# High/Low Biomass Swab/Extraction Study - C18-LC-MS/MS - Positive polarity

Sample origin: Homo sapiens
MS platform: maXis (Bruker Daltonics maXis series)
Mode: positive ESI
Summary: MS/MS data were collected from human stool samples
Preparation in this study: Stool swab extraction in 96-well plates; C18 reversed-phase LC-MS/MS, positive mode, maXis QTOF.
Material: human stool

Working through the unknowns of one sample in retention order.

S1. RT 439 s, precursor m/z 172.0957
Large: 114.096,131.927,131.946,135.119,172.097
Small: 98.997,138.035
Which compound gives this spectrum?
Best ion formula, uncertain: C8H14NO3+. This scan alone may not settle the call.

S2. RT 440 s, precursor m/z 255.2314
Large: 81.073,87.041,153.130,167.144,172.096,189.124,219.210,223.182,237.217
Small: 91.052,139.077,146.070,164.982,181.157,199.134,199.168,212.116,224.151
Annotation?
Best ion formula, uncertain: C16H31O2+. Some main peaks are unassigned, so the spectrum may be mixed.

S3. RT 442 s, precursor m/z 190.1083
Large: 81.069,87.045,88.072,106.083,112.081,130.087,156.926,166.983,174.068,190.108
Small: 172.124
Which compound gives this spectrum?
Best ion formula, uncertain: C8H16NO4+.

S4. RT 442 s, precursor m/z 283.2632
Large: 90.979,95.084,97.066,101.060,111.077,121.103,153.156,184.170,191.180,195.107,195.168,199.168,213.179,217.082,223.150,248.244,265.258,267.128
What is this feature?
Best ion formula, uncertain: C18H35O2+. Some main peaks are unassigned, so the spectrum may be mixed.

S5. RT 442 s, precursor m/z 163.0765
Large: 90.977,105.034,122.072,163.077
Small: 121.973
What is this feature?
C10H11O2+; most likely C10H10O2 as [M+H]+. No structure assigned.
Structure candidates for C10H10O2 [M+H]+, most likely first: Benzoylacetone, CC(=O)CC(=O)c1ccccc1 0.25; 1-(7-methoxycyclohepta-1,3,4,6-tetraen-1-yl)ethanone, COC1=CC=C=CC=C1C(C)=O 0.13; Allyl benzoate, C=CCOC(=O)c1ccccc1 0.12; something else 0.50
Annotated peaks: 105.034 C7H5O+ (C3H6O lost); 163.077 C10H11O2+ precursor

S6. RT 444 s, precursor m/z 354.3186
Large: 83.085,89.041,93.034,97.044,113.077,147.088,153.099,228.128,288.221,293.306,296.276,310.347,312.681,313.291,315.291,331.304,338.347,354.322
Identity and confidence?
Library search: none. No formula scored well. Small ions: 83.085 C6H11+.

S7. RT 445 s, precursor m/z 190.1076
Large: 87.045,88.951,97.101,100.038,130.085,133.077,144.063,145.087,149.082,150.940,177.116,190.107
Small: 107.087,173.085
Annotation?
Best ion formula, uncertain: C8H16NO4+.
Annotated peaks: 87.045 C4H7O2+ (C4H9NO2 lost); 97.101 C7H13+ (CH3NO4 lost); 100.038 C4H6NO2+ (C4H10O2 lost); 130.085 C6H12NO2+ (C2H4O2 lost); 145.087 C7H13O3+ (CH3NO lost); 149.082 C6H13O4+ (C2H3N lost); 190.107 C8H16NO4+ precursor

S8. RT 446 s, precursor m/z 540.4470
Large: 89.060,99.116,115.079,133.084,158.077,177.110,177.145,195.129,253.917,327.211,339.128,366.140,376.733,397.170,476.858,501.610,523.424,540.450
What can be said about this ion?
Best ion formula, uncertain: C28H62NO8+. This scan alone may not settle the call. Some main peaks are unassigned, so the spectrum may be mixed.

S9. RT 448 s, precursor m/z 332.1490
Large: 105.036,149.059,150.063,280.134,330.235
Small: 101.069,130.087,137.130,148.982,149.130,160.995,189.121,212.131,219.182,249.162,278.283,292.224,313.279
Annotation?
Best ion formula, uncertain: C18H22NO5+. This scan alone may not settle the call.

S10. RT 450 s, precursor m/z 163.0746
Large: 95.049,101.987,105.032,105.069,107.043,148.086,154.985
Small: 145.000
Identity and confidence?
C10H11O2+; most likely C10H10O2 as [M+H]+. No structure assigned. This scan alone may not settle the call.
Structure candidates for C10H10O2 [M+H]+, most likely first: 3,6-dimethyl-1,4-benzodioxine, CC1=COc2ccc(C)cc2O1 0.19; Benzoylacetone, CC(=O)CC(=O)c1ccccc1 0.10; Allyl benzoate, C=CCOC(=O)c1ccccc1 0.10; something else 0.61
Annotated peaks: 95.049 C6H7O+ (C4H4O lost); 105.032 C7H5O+ (C3H6O lost); 105.069 C8H9+ (C2H2O2 lost)

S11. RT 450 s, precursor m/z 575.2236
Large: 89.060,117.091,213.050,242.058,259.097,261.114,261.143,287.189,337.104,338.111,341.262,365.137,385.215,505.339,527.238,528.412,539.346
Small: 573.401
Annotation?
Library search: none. No formula scored well. Small ions: 89.060 C4H9O2+.

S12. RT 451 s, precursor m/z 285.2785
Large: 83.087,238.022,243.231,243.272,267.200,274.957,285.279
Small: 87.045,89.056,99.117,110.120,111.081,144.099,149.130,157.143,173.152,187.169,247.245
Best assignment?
Best ion formula, uncertain: C18H37O2+. This scan alone may not settle the call. Some main peaks are unassigned, so the spectrum may be mixed.

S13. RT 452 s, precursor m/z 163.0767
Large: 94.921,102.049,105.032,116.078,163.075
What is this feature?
Best ion formula, uncertain: C10H11O2+. This scan alone may not settle the call.

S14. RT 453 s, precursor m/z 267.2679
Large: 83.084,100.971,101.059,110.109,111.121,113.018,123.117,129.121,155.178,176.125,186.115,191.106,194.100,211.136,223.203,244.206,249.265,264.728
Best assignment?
Ion formula C18H35O+; adduct and structure open. This scan alone may not settle the call. Some main peaks are unassigned, so the spectrum may be mixed.

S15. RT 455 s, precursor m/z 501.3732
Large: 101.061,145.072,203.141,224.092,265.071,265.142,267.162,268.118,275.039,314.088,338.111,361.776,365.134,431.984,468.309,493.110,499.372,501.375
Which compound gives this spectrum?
Best ion formula, uncertain: C26H54NaO7+. Another ion of the same compound would help confirm this. Some main peaks are unassigned, so the spectrum may be mixed.

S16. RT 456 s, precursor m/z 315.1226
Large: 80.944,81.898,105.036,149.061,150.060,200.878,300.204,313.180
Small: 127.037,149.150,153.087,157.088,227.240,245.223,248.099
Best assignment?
[M+H]+ of C18H18O5; best candidate, uncertain: Diethylene glycol dibenzoate, O=C(OCCOCCOC(=O)c1ccccc1)c1ccccc1. Some main peaks are unassigned, so the spectrum may be mixed.

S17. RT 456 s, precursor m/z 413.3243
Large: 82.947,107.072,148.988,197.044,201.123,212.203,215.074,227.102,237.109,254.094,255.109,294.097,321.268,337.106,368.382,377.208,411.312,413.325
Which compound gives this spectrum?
Best ion formula, uncertain: C22H46NaO5+. Another ion of the same compound would help confirm this. Some main peaks are unassigned, so the spectrum may be mixed.

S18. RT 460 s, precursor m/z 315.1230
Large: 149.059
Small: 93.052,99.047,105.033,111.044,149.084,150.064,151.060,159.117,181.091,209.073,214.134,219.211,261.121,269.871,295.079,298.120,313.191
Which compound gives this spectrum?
Likely Diethylene glycol dibenzoate, O=C(OCCOCCOC(=O)c1ccccc1)c1ccccc1 (C18H18O5, [M+H]+). This scan alone may not settle the call.
Structure candidates for C18H18O5 [M+H]+, most likely first: Diethylene glycol dibenzoate, O=C(OCCOCCOC(=O)c1ccccc1)c1ccccc1 0.78; something else 0.22
Annotated peaks: 105.033 C7H5O+ benzoyl; 111.044 C6H7O2+; 149.059 C9H9O2+ (C9H10O3 lost); 151.060 C5H11O5+ (C13H8 lost); 159.117 C12H15+ (C6H4O5 lost)

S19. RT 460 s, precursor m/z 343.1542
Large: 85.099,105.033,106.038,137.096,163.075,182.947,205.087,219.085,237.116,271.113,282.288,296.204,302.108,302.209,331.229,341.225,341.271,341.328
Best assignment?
Best ion formula, uncertain: C20H23O5+. Some main peaks are unassigned, so the spectrum may be mixed.

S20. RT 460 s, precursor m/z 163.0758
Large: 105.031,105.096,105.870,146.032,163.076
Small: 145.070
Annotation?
Best ion formula, uncertain: C10H11O2+. This scan alone may not settle the call.

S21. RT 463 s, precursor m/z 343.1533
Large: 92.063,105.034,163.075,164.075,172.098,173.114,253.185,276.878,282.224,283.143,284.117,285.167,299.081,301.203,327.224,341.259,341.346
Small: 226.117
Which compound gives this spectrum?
[M+H]+ of C20H22O5; a weak lead is Di(propylene glycol) dibenzoate, CC(COCC(C)OC(=O)c1ccccc1)OC(=O)c1ccccc1 or something close to it. Some main peaks are unassigned, so the spectrum may be mixed.

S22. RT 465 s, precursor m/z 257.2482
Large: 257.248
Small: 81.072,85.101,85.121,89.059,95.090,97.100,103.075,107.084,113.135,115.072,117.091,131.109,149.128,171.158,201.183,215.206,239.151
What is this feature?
C16H33O2+; most likely C16H32O2 as [M+H]+. No structure assigned.

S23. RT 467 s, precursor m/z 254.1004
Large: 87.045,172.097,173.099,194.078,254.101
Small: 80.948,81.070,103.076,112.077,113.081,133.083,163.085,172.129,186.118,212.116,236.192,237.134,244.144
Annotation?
C10H17NNaO5+; most likely C10H17NO5 as [M+Na]+. No structure assigned. Class: Carboxylic acids and derivatives. This scan alone may not settle the call.
Structure candidates for C10H17NO5 [M+Na]+, most likely first: 2-[acetyl(2-acetyloxyethyl)amino]ethyl acetate, CC(=O)OCCN(CCOC(C)=O)C(C)=O 0.34; (2-acetamido-3-acetyloxybutyl) acetate, CC(=O)NC(COC(C)=O)C(C)OC(C)=O 0.03; something else 0.63
Annotated peaks: 81.070 C6H9+ (C4H8NNaO5 lost); 87.045 C4H7O2+ (C6H10NNaO3 lost); 103.076 C5H11O2+ (C5H6NNaO3 lost); 112.077 C6H10NO+ (C4H7NaO4 lost); 172.097 C8H14NO3+ (C2H3NaO2 lost); 194.078 C8H13NNaO3+ (C2H4O2 lost); 254.101 C10H17NNaO5+ precursor

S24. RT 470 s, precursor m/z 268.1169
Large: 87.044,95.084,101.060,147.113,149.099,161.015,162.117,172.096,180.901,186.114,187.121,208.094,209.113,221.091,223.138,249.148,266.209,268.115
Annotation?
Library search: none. Tentative formulas, best first: C13H18NO5+ (36% of fragment height). Precursor loses C2H4O2 to 208.094. Small ions: 87.044 C4H7O2+.

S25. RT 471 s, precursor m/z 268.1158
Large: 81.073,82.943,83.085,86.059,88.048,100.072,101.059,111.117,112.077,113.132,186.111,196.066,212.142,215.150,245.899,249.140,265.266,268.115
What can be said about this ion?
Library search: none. No formula scored well. Small ions: 113.132 C8H17+, 112.077 C6H10NO+, 111.117 C8H15+, 86.059 C4H8NO+, 83.085 C6H11+.
